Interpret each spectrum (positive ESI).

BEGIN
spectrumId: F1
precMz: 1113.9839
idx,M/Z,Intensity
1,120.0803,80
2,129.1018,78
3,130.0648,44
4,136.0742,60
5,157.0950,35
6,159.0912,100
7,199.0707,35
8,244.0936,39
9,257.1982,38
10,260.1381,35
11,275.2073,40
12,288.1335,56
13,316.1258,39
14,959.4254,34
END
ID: Low-mass fragments fit 130.0648 C9H8N+, 120.0803 C8H10N+. Often a marker: 130.0648 (indole methylene), 120.0803 (phenylalanine immonium); isomers are possible. It comes off at 1.6 min.

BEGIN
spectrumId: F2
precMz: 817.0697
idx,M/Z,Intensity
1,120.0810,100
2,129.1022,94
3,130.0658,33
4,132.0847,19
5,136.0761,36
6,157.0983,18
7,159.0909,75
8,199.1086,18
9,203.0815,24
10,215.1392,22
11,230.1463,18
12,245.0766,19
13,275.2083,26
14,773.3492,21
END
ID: Low-mass fragments fit 136.0761 C8H10NO+, 130.0658 C9H8N+, 120.0810 C8H10N+. Often a marker: 136.0761 (tyrosine immonium), 130.0658 (indole methylene), 120.0810 (phenylalanine immonium); isomers are possible. It comes off at 1.6 min.

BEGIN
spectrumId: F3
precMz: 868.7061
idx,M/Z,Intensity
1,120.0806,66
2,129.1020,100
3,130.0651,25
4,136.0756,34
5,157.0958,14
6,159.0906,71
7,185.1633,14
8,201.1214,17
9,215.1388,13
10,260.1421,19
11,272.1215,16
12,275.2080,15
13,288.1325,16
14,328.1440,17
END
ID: Low-mass fragments fit 130.0651 C9H8N+, 120.0806 C8H10N+. Often a marker: 130.0651 (indole methylene), 120.0806 (phenylalanine immonium); isomers are possible. It comes off at 1.6 min.

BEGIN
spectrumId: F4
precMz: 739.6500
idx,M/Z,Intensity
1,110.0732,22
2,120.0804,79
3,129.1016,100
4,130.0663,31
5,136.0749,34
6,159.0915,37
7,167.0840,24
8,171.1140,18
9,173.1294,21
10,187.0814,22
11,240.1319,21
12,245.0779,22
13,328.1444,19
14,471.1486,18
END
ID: Low-mass fragments fit 120.0804 C8H10N+. Often a marker: 120.0804 (phenylalanine immonium); isomers are possible. It comes off at 1.6 min.

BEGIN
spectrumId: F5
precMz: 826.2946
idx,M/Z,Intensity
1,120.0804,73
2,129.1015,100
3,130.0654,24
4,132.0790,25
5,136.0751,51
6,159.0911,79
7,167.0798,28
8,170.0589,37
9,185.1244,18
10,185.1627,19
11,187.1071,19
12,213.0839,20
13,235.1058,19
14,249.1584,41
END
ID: Low-mass fragments fit 130.0654 C9H8N+, 120.0804 C8H10N+. Often a marker: 130.0654 (indole methylene), 120.0804 (phenylalanine immonium); isomers are possible. It comes off at 1.6 min.

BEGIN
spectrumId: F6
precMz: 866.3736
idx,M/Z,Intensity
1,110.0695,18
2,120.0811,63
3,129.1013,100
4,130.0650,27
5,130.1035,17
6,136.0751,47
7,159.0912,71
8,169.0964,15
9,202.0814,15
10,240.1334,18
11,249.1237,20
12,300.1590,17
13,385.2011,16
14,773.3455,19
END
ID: Low-mass fragments fit 130.0650 C9H8N+, 120.0811 C8H10N+. Often a marker: 130.0650 (indole methylene), 120.0811 (phenylalanine immonium); isomers are possible. It comes off at 1.7 min.

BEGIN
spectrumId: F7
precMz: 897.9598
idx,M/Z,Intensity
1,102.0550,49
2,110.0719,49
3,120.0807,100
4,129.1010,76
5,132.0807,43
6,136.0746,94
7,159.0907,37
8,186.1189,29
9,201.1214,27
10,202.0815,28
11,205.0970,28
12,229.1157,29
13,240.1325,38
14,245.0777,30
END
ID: Low-mass fragments fit 132.0807 C9H10N+, 120.0807 C8H10N+, 102.0550 C4H8NO2+. Often a marker: 120.0807 (phenylalanine immonium); isomers are possible. It comes off at 1.7 min.

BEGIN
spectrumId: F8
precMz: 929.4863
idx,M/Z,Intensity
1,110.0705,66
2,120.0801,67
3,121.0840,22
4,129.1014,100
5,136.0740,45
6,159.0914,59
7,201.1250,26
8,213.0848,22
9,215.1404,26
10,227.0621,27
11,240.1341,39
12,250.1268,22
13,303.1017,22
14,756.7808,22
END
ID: Low-mass fragments fit 120.0801 C8H10N+. Often a marker: 120.0801 (phenylalanine immonium); isomers are possible. It comes off at 1.7 min.

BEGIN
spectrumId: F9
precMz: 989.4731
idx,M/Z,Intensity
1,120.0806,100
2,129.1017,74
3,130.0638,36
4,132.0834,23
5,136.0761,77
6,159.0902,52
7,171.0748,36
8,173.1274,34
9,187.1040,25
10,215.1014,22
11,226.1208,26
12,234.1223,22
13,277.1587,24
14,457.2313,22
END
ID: Low-mass fragments fit 136.0761 C8H10NO+, 120.0806 C8H10N+. Often a marker: 136.0761 (tyrosine immonium), 120.0806 (phenylalanine immonium); isomers are possible. It comes off at 1.8 min.

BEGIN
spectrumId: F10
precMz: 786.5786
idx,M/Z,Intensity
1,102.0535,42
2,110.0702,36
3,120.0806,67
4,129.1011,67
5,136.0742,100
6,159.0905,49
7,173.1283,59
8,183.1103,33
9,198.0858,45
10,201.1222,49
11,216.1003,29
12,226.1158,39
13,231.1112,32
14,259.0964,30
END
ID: Low-mass fragments fit 120.0806 C8H10N+, 102.0535 C4H8NO2+. Often a marker: 120.0806 (phenylalanine immonium); isomers are possible. It comes off at 1.8 min.

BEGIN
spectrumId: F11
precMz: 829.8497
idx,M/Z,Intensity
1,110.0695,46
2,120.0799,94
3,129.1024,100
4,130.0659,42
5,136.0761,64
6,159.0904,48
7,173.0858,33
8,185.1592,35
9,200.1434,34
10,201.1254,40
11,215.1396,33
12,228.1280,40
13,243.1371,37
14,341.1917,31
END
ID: Low-mass fragments fit 136.0761 C8H10NO+, 130.0659 C9H8N+. Often a marker: 136.0761 (tyrosine immonium), 130.0659 (indole methylene); isomers are possible. It comes off at 1.9 min.

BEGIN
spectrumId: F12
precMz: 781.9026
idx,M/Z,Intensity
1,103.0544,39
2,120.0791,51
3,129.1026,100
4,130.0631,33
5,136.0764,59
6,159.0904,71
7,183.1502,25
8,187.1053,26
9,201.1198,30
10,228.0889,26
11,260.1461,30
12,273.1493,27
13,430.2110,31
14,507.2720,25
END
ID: Low-mass fragments fit 136.0764 C8H10NO+, 129.1026 C6H13N2O+, 103.0544 C8H7+. Often a marker: 136.0764 (tyrosine immonium); isomers are possible. It comes off at 1.9 min.

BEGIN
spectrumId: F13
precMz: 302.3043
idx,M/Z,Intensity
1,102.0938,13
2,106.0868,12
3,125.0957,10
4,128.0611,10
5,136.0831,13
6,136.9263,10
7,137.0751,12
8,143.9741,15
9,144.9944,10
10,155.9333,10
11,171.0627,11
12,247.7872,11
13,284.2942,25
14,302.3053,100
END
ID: Best ion formula, uncertain: C18H40NO2+. It comes off at 2.1 min.

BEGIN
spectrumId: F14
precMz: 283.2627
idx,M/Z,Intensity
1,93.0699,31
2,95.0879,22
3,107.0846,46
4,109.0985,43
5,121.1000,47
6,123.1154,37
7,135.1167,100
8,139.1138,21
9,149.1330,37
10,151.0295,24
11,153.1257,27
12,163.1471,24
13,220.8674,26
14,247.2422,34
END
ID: Composition C18H35O2+; not identified further. Some main peaks are unassigned, so the spectrum may be mixed. It comes off at 2.5 min.

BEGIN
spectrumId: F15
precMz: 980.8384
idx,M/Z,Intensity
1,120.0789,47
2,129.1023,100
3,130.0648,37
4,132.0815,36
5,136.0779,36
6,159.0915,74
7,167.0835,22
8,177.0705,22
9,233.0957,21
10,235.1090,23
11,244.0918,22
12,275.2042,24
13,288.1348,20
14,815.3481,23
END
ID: Low-mass fragments fit 132.0815 C9H10N+, 130.0648 C9H8N+. Often a marker: 130.0648 (indole methylene); isomers are possible. It comes off at 5.6 min.

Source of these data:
Acquired on: maXis
Run type: blank
Method: aqueous extract, maXis
Data set: Human dataset
